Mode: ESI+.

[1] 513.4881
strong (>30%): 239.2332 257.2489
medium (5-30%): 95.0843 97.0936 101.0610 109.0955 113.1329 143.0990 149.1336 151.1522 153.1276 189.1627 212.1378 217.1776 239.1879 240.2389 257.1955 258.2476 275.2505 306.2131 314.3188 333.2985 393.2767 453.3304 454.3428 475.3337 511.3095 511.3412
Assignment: Ion formula C32H65O4+; adduct and structure open. A better scan would help confirm this. Some main peaks are unassigned, so the spectrum may be mixed. RT = 456 s

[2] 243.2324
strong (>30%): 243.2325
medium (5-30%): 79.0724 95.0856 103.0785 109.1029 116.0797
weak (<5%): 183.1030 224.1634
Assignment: Ion formula C15H31O2+; adduct and structure open. A better scan would help confirm this. RT = 437 s

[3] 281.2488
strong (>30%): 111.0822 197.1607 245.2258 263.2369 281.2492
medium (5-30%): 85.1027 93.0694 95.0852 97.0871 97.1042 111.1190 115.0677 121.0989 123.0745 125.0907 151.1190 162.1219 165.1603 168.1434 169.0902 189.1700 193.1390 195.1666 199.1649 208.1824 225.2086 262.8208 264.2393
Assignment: Tentative composition C18H33O2+. Some main peaks are unassigned, so the spectrum may be mixed. RT = 438 s

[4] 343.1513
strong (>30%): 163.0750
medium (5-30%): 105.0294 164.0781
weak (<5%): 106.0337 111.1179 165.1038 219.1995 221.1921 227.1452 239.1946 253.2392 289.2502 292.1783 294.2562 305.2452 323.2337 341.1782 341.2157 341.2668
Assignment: Tentatively Di(propylene glycol) dibenzoate, CC(COCC(C)OC(=O)c1ccccc1)OC(=O)c1ccccc1 or a related isomer (C20H22O5, [M+H]+). A better scan would help confirm this. RT = 443 s.
Candidates for C20H22O5 [M+H]+, with the chance of each: Di(propylene glycol) dibenzoate, CC(COCC(C)OC(=O)c1ccccc1)OC(=O)c1ccccc1: 0.35; 3-(3-benzoyloxypropoxy)propyl benzoate, O=C(OCCCOCCCOC(=O)c1ccccc1)c1ccccc1: 0.04; 2-(2-benzoyloxypropoxy)propyl benzoate, CC(COC(=O)c1ccccc1)OCC(C)OC(=O)c1ccccc1: 0.03; other: 0.58
Fragment ions: 163.0750: C10H11O2+

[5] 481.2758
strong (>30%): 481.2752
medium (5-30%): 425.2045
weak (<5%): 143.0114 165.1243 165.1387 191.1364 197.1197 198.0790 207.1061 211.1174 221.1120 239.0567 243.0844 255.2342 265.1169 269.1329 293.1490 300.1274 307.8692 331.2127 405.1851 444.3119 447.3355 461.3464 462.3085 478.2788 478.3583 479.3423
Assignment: Ion formula C24H42NaO8+; adduct and structure open. This ion alone may not settle the call. RT = 446 s

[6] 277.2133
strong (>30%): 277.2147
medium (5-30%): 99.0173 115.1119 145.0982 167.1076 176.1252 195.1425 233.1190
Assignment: Tentative composition C18H29O2+. A better scan would help confirm this. RT = 444 s

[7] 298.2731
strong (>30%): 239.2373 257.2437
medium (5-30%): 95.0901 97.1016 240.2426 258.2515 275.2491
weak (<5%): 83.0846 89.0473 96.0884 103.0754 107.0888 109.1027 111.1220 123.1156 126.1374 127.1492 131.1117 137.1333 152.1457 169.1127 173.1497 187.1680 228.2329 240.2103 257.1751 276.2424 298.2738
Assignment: Ion formula C18H36NO2+; adduct and structure open. Some main peaks are unassigned, so the spectrum may be mixed. RT = 456 s

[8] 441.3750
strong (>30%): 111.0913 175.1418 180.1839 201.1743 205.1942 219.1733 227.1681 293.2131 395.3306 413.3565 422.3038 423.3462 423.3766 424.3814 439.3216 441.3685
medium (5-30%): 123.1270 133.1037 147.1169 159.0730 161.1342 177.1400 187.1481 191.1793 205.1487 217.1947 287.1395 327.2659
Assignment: Tentative composition C30H49O2+. A better scan would help confirm this. Some main peaks are unassigned, so the spectrum may be mixed. RT = 449 s

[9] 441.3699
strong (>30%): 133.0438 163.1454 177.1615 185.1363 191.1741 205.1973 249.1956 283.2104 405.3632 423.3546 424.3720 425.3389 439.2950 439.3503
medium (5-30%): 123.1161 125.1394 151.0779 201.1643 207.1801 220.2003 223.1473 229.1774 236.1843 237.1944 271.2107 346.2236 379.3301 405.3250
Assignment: Tentative composition C30H49O2+. Some main peaks are unassigned, so the spectrum may be mixed. RT = 451 s

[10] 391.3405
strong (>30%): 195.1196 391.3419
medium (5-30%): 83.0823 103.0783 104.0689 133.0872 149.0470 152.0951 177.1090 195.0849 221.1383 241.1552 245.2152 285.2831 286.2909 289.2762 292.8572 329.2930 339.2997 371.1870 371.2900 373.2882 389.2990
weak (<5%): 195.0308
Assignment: Tentative composition C22H47O5+. A better scan would help confirm this. Some main peaks are unassigned, so the spectrum may be mixed. RT = 440 s

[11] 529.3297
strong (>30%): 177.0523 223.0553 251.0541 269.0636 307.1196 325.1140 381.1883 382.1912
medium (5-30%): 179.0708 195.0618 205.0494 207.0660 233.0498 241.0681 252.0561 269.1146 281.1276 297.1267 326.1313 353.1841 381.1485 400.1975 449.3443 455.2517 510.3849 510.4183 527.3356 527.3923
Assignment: Tentative composition C28H49O9+. A better scan would help confirm this. Some main peaks are unassigned, so the spectrum may be mixed. RT = 458 s

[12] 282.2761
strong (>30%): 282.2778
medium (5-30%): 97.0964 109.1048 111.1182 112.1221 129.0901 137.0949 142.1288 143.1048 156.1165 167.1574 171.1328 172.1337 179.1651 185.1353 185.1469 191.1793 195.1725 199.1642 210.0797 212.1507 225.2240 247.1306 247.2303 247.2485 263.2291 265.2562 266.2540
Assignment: Ion formula C18H36NO+; adduct and structure open. A better scan would help confirm this. RT = 435 s

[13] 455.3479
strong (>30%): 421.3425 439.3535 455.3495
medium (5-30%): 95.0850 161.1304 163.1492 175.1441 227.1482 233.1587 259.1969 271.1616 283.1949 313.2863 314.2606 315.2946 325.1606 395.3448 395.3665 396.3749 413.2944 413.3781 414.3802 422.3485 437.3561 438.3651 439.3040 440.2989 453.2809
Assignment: Tentative composition C30H47O3+. RT = 436 s

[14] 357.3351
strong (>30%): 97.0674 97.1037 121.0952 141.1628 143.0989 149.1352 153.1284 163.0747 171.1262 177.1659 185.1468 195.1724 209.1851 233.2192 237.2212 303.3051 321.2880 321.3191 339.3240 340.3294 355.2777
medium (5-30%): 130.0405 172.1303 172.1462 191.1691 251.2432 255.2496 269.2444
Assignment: Tentative composition C22H45O3+. A better scan would help confirm this. Some main peaks are unassigned, so the spectrum may be mixed. RT = 456 s

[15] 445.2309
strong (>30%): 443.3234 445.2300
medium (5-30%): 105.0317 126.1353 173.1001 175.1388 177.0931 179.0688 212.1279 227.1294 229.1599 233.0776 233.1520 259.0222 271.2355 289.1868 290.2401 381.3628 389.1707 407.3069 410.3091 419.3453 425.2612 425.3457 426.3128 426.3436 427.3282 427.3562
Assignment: Neutral losses: C4H8 to 389.1707. RT = 437 s

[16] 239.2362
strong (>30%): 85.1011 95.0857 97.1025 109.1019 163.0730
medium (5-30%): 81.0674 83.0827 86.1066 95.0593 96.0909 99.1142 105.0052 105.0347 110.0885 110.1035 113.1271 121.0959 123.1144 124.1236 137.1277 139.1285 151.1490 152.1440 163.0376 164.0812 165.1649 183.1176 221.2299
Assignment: Tentatively Palmitic acid, CCCCCCCCCCCCCCCC(=O)O or a related isomer (C16H32O2, [M+H-H2O]+). RT = 456 s.
Candidates for C16H32O2 [M+H-H2O]+, with the chance of each: Palmitic acid, CCCCCCCCCCCCCCCC(=O)O: 0.52; 1-hydroxyhexadecan-4-one, CCCCCCCCCCCCC(=O)CCCO: 0.07; CCCCCCCCCCC(=O)CC(O)CCC (in silico): 0.04; other: 0.37
Fragment ions: 85.1011: C6H13+; 95.0857: C7H11+; 97.1025: C7H13+; 109.1019: C8H13+; 151.1490: C11H19+ loss of C5H12O; 165.1649: C12H21+ loss of C4H10O

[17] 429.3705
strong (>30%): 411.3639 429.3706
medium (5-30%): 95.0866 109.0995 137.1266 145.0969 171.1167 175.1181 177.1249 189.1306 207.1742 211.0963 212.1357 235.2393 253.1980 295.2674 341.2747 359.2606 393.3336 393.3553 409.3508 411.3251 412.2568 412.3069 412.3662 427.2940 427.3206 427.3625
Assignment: Tentative composition C29H49O2+. RT = 453 s

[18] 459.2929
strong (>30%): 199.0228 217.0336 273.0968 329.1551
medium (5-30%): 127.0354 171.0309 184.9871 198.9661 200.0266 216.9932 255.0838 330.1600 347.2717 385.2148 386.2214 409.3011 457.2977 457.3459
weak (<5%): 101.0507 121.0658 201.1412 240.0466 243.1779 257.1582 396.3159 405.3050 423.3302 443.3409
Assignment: Tentative composition C24H43O8+. A better scan would help confirm this. RT = 446 s.
Candidates for C24H42O8 [M+H]+, with the chance of each: tetratert-butyl butane-1,2,3,4-tetracarboxylate, CC(C)(C)OC(=O)CC(C(=O)OC(C)(C)C)C(CC(=O)OC(C)(C)C)C(=O)OC(C)(C)C: 0.11; tetratert-butyl butane-1,1,4,4-tetracarboxylate, CC(C)(C)OC(=O)C(CCC(C(=O)OC(C)(C)C)C(=O)OC(C)(C)C)C(=O)OC(C)(C)C: 0.05; tetrabutyl butane-1,2,2,4-tetracarboxylate, CCCCOC(=O)CCC(CC(=O)OCCCC)(C(=O)OCCCC)C(=O)OCCCC: 0.03; other: 0.81
Fragment ions: 121.0658: C8H9O+; 199.0228: C8H7O6+; 217.0336: C8H9O7+; 273.0968: C12H17O7+

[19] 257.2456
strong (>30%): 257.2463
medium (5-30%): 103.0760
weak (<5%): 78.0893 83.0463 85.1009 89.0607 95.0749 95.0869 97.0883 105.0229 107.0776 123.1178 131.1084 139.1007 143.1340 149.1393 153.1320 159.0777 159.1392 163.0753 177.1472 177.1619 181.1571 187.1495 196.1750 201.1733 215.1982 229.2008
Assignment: C16H33O2+; most likely C16H32O2 as [M+H]+. No structure assigned. RT = 458 s

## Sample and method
Organism: Homo sapiens
Mass spectrometer: maXis
Sample: treatment: decomposition of donor body outdoors; material: skin swab; clinical group: deceased; extract: 80% methanol; method: reverse phase C18, positive ESI, maXis II
Study: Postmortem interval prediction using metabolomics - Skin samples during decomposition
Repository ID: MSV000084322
